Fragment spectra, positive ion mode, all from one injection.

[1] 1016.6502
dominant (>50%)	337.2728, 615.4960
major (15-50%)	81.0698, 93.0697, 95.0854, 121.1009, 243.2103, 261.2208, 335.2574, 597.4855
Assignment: Small ions: 121.1009 C9H13+, 95.0854 C7H11+, 93.0697 C7H9+, 81.0698 C6H9+. No confident formula. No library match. tR 9.3 min.

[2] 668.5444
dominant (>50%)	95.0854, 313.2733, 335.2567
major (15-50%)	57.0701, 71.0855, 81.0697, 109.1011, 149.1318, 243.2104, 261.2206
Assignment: Ion formula probably C39H74NO7+. Estimated probability 0.57. tR 10.7 min.
Peak formulas, by exact mass: 57.0701 C4H9+ | 71.0855 C5H11+ | 81.0697 C6H9+ | 95.0854 C7H11+ | 109.1011 C8H13+ | 149.1318 C11H17+ | 243.2104 C18H27+ | 261.2206 C18H29O+ | 313.2733 C19H37O3+ | 335.2567 C21H35O3+

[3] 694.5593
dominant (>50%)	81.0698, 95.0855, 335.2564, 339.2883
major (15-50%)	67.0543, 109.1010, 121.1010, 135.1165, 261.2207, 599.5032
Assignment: Ion formula probably C41H76NO7+. Estimated probability 0.62. tR 10.7 min.
Peak formulas, by exact mass: 67.0543 C5H7+ | 81.0698 C6H9+ | 95.0855 C7H11+ | 109.1010 C8H13+ | 121.1010 C9H13+ | 135.1165 C10H15+ | 261.2207 C18H29O+ | 335.2564 C21H35O3+ | 339.2883 C21H39O3+ | 599.5032 C39H67O4+ (C2H9NO3 lost)

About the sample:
Organism or sample type: Alternaria
Mass spectrometer: Q Exactive
Study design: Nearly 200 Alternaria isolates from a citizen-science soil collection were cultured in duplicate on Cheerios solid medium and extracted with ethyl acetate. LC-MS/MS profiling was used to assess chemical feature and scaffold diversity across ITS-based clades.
Time: 3 weeks
Extract: ethyl acetate
Material: fungal culture extract
Method: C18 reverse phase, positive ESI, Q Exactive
Study: Chemical and Genetic Fungal Diversity
Accession: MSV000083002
